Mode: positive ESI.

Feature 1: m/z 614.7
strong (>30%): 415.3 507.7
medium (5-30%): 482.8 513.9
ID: Likely inorganic or metal-containing ion. RT = 4.2 min Energy setting: 35.

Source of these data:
Listed for the study as a whole: food metagenome, blank sample
Instrument: LTQ-FT (Thermo Fisher Scientific)
Sample: food: Pork sausage Vienna; organism: food metagenome
Data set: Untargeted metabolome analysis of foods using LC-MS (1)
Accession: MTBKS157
